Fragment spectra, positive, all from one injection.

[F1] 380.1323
70.065: 47 (C4H8N+)
84.081: 46 (C5H10N+)
116.071: 52 (C5H10NO2+)
210.160: 32
236.092: 100 (C12H14NO4+)
238.155: 53
254.102: 56 (C12H16NO5+)
353.219: 23
362.124: 25 (C18H20NO7+ loss of H2O)
380.132: 50 (C18H22NO8+ (precursor))
Assignment: Best ion formula, uncertain: C18H22NO8+. This scan alone may not settle the call. Observed at 1.0 min.

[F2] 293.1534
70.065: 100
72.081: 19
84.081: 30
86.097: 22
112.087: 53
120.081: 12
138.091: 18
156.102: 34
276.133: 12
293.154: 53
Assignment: Small ions: 120.081 C8H10N+, 86.097 C5H12N+, 84.081 C5H10N+, 72.081 C4H10N+, 70.065 C4H8N+. No confident formula. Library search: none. Observed at 1.0 min.

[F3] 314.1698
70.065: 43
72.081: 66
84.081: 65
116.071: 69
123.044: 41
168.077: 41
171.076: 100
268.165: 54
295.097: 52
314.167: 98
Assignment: Losses from the precursor: CH2O2 to 268.165. Candidate ion formulas, none certain: C14H24N3O5+ (score 0.75, explains 80%). Top candidate: [M+H]+ of C14H23N3O5. Under C14H24N3O5+: fragments: 268.165 C13H22N3O3+, 171.076 C7H11N2O3+, 168.077 C7H10N3O2+, 123.044 C7H7O2+, 116.071 C5H10NO2+, 84.081 C5H10N+, 72.081 C4H10N+, 70.065 C4H8N+. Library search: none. Observed at 1.0 min.

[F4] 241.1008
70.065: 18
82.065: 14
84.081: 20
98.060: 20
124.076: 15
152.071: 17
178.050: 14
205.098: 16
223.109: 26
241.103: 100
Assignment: Small ions: 84.081 C5H10N+, 82.065 C5H8N+, 70.065 C4H8N+. No confident formula. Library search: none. Observed at 1.0 min.

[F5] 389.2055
70.065: 29 (C4H8N+)
83.061: 29 (C4H7N2+)
84.045: 62 (C4H6NO+)
84.081: 35 (C5H10N+)
86.097: 93 (C5H12N+)
132.102: 100 (C6H14NO2+)
212.103: 53 (C9H14N3O3+)
240.097: 29 (C10H14N3O4+)
263.103: 60 (C13H15N2O4+)
371.192: 39 (C16H27N4O6+ loss of H2O)
Assignment: Best ion formula, uncertain: C16H29N4O7+. This scan alone may not settle the call. Observed at 1.0 min.

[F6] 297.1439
70.065: 45 (C4H8N+)
84.081: 68 (C5H10N+)
86.096: 21 (C5H12N+)
98.096: 29 (C6H12N+)
116.071: 30 (C5H10NO2+)
155.118: 28 (C8H15N2O+)
183.113: 27 (C9H15N2O2+)
197.126: 35
199.108: 32 (C9H15N2O3+ loss of C5H6O2)
297.143: 100 (C14H21N2O5+ (precursor))
Assignment: Likely formula C14H20N2O5 ([M+H]+, ion C14H21N2O5+). Observed at 1.0 min.

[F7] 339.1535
70.066: 59 (C4H8N+)
72.081: 35 (C4H10N+)
84.081: 100 (C5H10N+)
86.097: 44 (C5H12N+)
110.060: 36 (C6H8NO+)
116.071: 43 (C5H10NO2+)
120.081: 43 (C8H10N+)
130.086: 28 (C6H12NO2+)
140.070: 44 (C7H10NO2+)
339.154: 68 (C16H23N2O6+ (precursor))
Assignment: Best ion formula, uncertain: C16H23N2O6+. Observed at 1.0 min.

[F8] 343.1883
70.029: 12 (C3H4NO+)
70.066: 33 (C4H8N+)
72.081: 15 (C4H10N+)
84.081: 31 (C5H10N+)
86.097: 58 (C5H12N+)
116.071: 29 (C5H10NO2+)
185.056: 10 (C8H5N6+)
284.138: 21 (C16H18N3O2+ loss of CH5N3)
298.140: 28 (C16H18N4O2+•)
343.188: 100 (C17H23N6O2+ (precursor))
Assignment: Likely formula C17H22N6O2 ([M+H]+, ion C17H23N6O2+). This scan alone may not settle the call. Observed at 1.0 min.
Candidates for C17H22N6O2 [M+H]+, with the chance of each: NC(N)=NCCCC1NC(=O)C(Cc2c[nH]c3ccccc23)NC1=O: 0.40; other: 0.60

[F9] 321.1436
70.065: 34 (C4H8N+)
72.081: 22 (C4H10N+)
84.081: 50 (C5H10N+)
86.096: 30 (C5H12N+)
110.071: 20
111.044: 16 (C6H7O2+)
116.071: 18 (C5H10NO2+)
169.133: 18 (C9H17N2O+)
303.134: 21 (C16H19N2O4+ loss of H2O)
321.144: 100 (C16H21N2O5+ (precursor))
Assignment: Best ion formula, uncertain: C16H21N2O5+. Observed at 1.0 min.

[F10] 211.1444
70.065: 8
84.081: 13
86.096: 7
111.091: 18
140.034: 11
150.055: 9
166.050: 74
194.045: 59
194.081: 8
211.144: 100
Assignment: Best ion formula, uncertain: C11H19N2O2+. This scan alone may not settle the call. Observed at 1.0 min.

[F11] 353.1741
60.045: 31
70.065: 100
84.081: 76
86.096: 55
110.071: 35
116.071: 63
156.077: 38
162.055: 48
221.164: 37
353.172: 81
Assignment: Small ions: 116.071 C5H10NO2+, 86.096 C5H12N+, 84.081 C5H10N+, 70.065 C4H8N+, 60.045 C2H6NO+. Candidate ion formulas, none certain: C14H29N2O6S+ (score 0.12, explains 89%). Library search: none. Observed at 1.1 min.

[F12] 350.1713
70.065: 28 (C4H8N+)
72.081: 9 (C4H10N+)
84.081: 40 (C5H10N+)
86.096: 12 (C5H12N+)
116.071: 35 (C5H10NO2+)
130.086: 11 (C6H12NO2+)
136.076: 21 (C8H10NO+)
207.113: 10 (C11H15N2O2+)
333.144: 68 (C17H21N2O5+ loss of NH3)
350.171: 100 (C17H24N3O5+ (precursor))
Assignment: Likely formula C17H23N3O5 ([M+H]+, ion C17H24N3O5+). Observed at 1.1 min.

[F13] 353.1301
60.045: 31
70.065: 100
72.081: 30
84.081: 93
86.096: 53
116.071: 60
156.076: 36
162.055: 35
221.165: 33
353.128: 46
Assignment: Small ions: 116.071 C5H10NO2+, 86.096 C5H12N+, 84.081 C5H10N+, 72.081 C4H10N+, 70.065 C4H8N+, 60.045 C2H6NO+. Candidate ion formulas, none certain: C11H21N4O9+ (score 0.43, explains 92%); C14H22N2NaO7+ (score 0.18, explains 97%). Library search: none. Observed at 1.1 min.

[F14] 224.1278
84.081: 12 (C5H10N+)
93.070: 23 (C7H9+)
108.044: 38 (C6H6NO+)
121.065: 17 (C8H9O+)
124.076: 27 (C7H10NO+)
161.107: 24
165.055: 32 (C9H9O3+ loss of C3H9N)
178.050: 17
207.113: 76
224.128: 100 (C12H18NO3+ (precursor))
Assignment: Best ion formula, uncertain: C12H18NO3+. This scan alone may not settle the call. Observed at 1.1 min.

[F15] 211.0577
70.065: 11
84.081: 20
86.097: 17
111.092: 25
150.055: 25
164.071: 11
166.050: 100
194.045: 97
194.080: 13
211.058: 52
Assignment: No confident formula. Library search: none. Observed at 1.1 min.

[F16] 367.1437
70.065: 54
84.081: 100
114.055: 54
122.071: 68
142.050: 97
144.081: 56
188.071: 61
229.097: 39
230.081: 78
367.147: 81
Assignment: Small ions: 144.081 C10H10N+, 142.050 C6H8NO3+, 114.055 C5H8NO2+, 84.081 C5H10N+, 70.065 C4H8N+. Candidate ion formulas, none certain: C16H23N4O4S+ (score 0.09, explains 100%). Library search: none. Observed at 1.1 min.

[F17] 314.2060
72.081: 24 (C4H10N+)
84.081: 22 (C5H10N+)
110.071: 35 (C5H8N3+)
116.071: 34 (C5H10NO2+)
156.077: 15 (C6H10N3O2+)
209.026: 23
236.092: 28
268.201: 23 (C14H26N3O2+ loss of CH2O2)
278.101: 19
314.206: 100 (C15H28N3O4+ (precursor))
Assignment: Likely formula C15H27N3O4 ([M+H]+, ion C15H28N3O4+). Observed at 1.1 min.
Candidates for C15H27N3O4 [M+H]+, with the chance of each: Val-Val-Pro, CC(C)C(N)C(=O)NC(C(=O)N1CCCC1C(=O)O)C(C)C: 0.10; other: 0.90

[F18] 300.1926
70.065: 9 (C4H8N+)
84.081: 10 (C5H10N+)
86.096: 8 (C5H12N+)
114.066: 100 (C4H8N3O+)
116.070: 7
128.070: 14 (C6H10NO2+)
142.086: 14 (C7H12NO2+)
158.118: 7 (C8H16NO2+)
254.186: 10 (C13H24N3O2+ loss of CH2O2)
300.191: 15 (C14H26N3O4+ (precursor))
Assignment: Best ion formula, uncertain: C14H26N3O4+. This scan alone may not settle the call. Observed at 1.1 min.
Candidates for C14H25N3O4 [M+H]+, with the chance of each: Ala-Pro-Ile, CCC(C)C(NC(=O)C1CCCN1C(=O)C(C)N)C(=O)O: 0.07; Ala-Pro-Leu, CC(C)CC(NC(=O)C1CCCN1C(=O)C(C)N)C(=O)O: 0.03; other: 0.90

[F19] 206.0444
84.081: 9
108.044: 36 (C6H6NO+ loss of C4H2O3)
129.054: 20
146.060: 14
147.080: 8
161.060: 7
178.050: 100 (C9H8NO3+ loss of CO)
179.053: 13
188.070: 21
206.045: 91 (C10H8NO4+ (precursor))
Assignment: [M+H]+ of C10H7NO4, probably xanthurenic acid, O=C(O)c1cc(O)c2cccc(O)c2n1. Observed at 1.1 min.
Candidates for C10H7NO4 [M+H]+, with the chance of each: xanthurenic acid, O=C(O)c1cc(O)c2cccc(O)c2n1: 0.84; other: 0.16

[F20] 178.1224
58.066: 21 (C3H8N+)
59.073: 2
77.022: 5
91.054: 11 (C7H7+ loss of C4H9NO)
119.049: 47 (C8H7O+ loss of C3H9N)
120.052: 4
128.951: 4
135.946: 2
146.961: 2
178.123: 100 (C11H16NO+ (precursor))
Assignment: Ion formula C11H16NO+; adduct and structure open. This scan alone may not settle the call. Observed at 1.1 min.
Candidates for C11H16NO [M]+, with the chance of each: (2-formylphenyl)methyl-trimethylazanium, C[N+](C)(C)Cc1ccccc1C=O: 0.34; (3-formylphenyl)methyl-trimethylazanium, C[N+](C)(C)Cc1cccc(C=O)c1: 0.17; trimethyl(phenacyl)azanium, C[N+](C)(C)CC(=O)c1ccccc1: 0.07; (4-formylphenyl)methyl-trimethylazanium, C[N+](C)(C)Cc1ccc(C=O)cc1: 0.05; other: 0.37

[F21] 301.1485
70.065: 10 (C4H8N+)
84.081: 12 (C5H10N+)
86.096: 12 (C5H12N+)
114.066: 100 (C4H8N3O+)
116.071: 8
128.070: 17 (C6H10NO2+)
130.086: 8 (C6H12NO2+)
142.086: 18 (C7H12NO2+)
147.113: 7 (C6H15N2O2+)
202.086: 18 (C10H10N4O+•)
Assignment: Likely formula C12H20N4O5 ([M+H]+, ion C12H21N4O5+). This scan alone may not settle the call. Observed at 1.1 min.

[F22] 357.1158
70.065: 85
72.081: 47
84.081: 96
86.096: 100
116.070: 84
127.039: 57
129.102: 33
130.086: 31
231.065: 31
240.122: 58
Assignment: Small ions: 116.070 C5H10NO2+, 86.096 C5H12N+, 84.081 C5H10N+, 72.081 C4H10N+, 70.065 C4H8N+. Candidate ion formulas, none certain: C10H22N4O8P+ (score 0.08, explains 100%). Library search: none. Observed at 1.1 min.

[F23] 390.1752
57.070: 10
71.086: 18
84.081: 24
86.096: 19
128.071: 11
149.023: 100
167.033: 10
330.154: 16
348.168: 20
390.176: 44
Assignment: Losses from the precursor: C2H4O2 to 330.154. Small ions: 86.096 C5H12N+, 84.081 C5H10N+, 71.086 C5H11+, 57.070 C4H9+. No confident formula. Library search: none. Observed at 1.1 min.

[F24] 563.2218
84.081: 100 (C5H10N+)
86.097: 9 (C5H12N+)
128.070: 22 (C6H10NO2+)
130.086: 77 (C6H12NO2+)
239.071: 23 (C15H11O3+)
267.065: 11 (C16H11O4+)
269.081: 28 (C16H13O4+)
335.092: 11
545.211: 23 (C27H33N2O10+ loss of H2O)
563.228: 34 (C27H35N2O11+ (precursor))
Assignment: Likely formula C27H34N2O11 ([M+H]+, ion C27H35N2O11+). Observed at 1.1 min.

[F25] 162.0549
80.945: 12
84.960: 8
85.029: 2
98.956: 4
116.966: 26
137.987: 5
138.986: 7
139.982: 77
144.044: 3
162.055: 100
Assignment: Reads as magnesium adduct ion (MgC3H12N3OS+). Observed at 1.1 min.

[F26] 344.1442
70.029: 33 (C3H4NO+)
70.065: 18 (C4H8N+)
72.081: 12 (C4H10N+)
84.081: 15 (C5H10N+)
86.096: 100 (C5H12N+)
132.102: 24 (C6H14NO2+)
157.061: 11 (C6H9N2O3+)
185.056: 24 (C7H9N2O4+)
213.051: 18 (C8H9N2O5+)
298.140: 35 (C13H20N3O5+ loss of CH2O2)
Assignment: Likely formula C14H21N3O7 ([M+H]+, ion C14H22N3O7+). This scan alone may not settle the call. Observed at 1.1 min.

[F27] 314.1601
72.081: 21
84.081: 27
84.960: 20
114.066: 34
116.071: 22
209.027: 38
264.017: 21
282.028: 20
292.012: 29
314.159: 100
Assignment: Small ions: 116.071 C5H10NO2+, 84.081 C5H10N+, 72.081 C4H10N+. No confident formula. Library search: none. Observed at 1.2 min.

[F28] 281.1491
70.065: 25 (C4H8N+)
72.081: 100 (C4H10N+)
84.081: 49 (C5H10N+)
86.097: 23 (C5H12N+)
101.060: 19 (C5H9O2+)
120.080: 19 (C8H10N+)
165.054: 19 (C9H9O3+)
182.081: 35 (C9H12NO3+ loss of C5H9NO)
195.112: 22 (C10H15N2O2+ loss of C4H6O2)
281.150: 99 (C14H21N2O4+ (precursor))
Assignment: Likely Val-Tyr, CC(C)C(N)C(=O)NC(Cc1ccc(O)cc1)C(=O)O or a close isomer (C14H20N2O4, [M+H]+). Likely class: Carboxylic acids and derivatives. Observed at 1.2 min.
Candidates for C14H20N2O4 [M+H]+, with the chance of each: Val-Tyr, CC(C)C(N)C(=O)NC(Cc1ccc(O)cc1)C(=O)O: 0.41; other: 0.59

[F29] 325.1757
70.065: 47 (C4H8N+)
84.081: 32 (C5H10N+)
101.060: 22 (C5H9O2+)
116.071: 21 (C5H10NO2+)
120.081: 33 (C8H10N+)
125.071: 25 (C6H9N2O+)
166.086: 18 (C9H12NO2+)
225.124: 64 (C11H17N2O3+)
249.122: 26 (C13H17N2O3+ loss of C3H8O2)
325.176: 100 (C16H25N2O5+ (precursor))
Assignment: Best ion formula, uncertain: C16H25N2O5+. Observed at 1.2 min.

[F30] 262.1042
84.044: 20 (C4H6NO+)
84.081: 27 (C5H10N+)
86.096: 49 (C5H12N+)
132.102: 32 (C6H14NO2+)
177.114: 21
202.086: 52 (C12H12NO2+ loss of H5NaO2)
216.159: 34
219.125: 100
246.076: 43
262.104: 71 (C12H17NNaO4+ (precursor))
Assignment: Likely formula C12H17NO4 ([M+Na]+, ion C12H17NNaO4+). Observed at 1.2 min.
Candidates for C12H17NO4 [M+Na]+, with the chance of each: Methyldopate, CCOC(=O)C(C)(N)Cc1ccc(O)c(O)c1: 0.17; other: 0.83

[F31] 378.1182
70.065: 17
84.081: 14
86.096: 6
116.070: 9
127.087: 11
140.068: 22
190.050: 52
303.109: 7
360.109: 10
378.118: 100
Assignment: Losses from the precursor: H2O to 360.109. Small ions: 116.070 C5H10NO2+, 86.096 C5H12N+, 84.081 C5H10N+, 70.065 C4H8N+. No confident formula. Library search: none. Observed at 1.2 min.

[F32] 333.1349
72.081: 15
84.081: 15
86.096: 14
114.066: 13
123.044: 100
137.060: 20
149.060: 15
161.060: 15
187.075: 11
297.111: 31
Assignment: Small ions: 86.096 C5H12N+, 84.081 C5H10N+, 72.081 C4H10N+. Candidate ion formulas, none certain: C19H17N4O2+ (score 0.40, explains 89%). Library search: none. Observed at 1.2 min.

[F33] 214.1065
84.081: 41 (C5H10N+)
122.060: 39 (C7H8NO+ loss of C3H8O3)
140.071: 76 (C7H10NO2+ loss of C3H6O2)
151.075: 53 (C9H11O2+ loss of CH5NO2)
155.070: 80 (C8H11O3+ loss of C2H5NO)
168.102: 27 (C9H14NO2+ loss of CH2O2)
169.043: 100
170.118: 46 (C9H16NO2+ loss of CO2)
196.096: 39 (C10H14NO3+ loss of H2O)
214.107: 68 (C10H16NO4+ (precursor))
Assignment: Ion formula C10H16NO4+; adduct and structure open. Observed at 1.2 min.
Candidates for C10H12O4 [M+NH4]+, with the chance of each: Cantharidin, CC12C(=O)OC(=O)C1(C)C1CCC2O1: 0.11; other: 0.89

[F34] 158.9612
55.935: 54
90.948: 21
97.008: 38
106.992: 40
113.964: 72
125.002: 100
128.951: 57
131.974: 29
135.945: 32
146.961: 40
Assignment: Reads as inorganic or metal-containing ion. Observed at 1.2 min.

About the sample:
Species: Mus musculus
Instrument: Q Exactive
Study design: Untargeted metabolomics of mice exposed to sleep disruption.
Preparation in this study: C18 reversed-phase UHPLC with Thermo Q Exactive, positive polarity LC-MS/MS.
Strain: C57BL/6N
Treatment: sleep disruption (group not specified)
Method: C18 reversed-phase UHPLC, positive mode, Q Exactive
Study: ONR MouseStudy
Keywords: Sleep disruption
MassIVE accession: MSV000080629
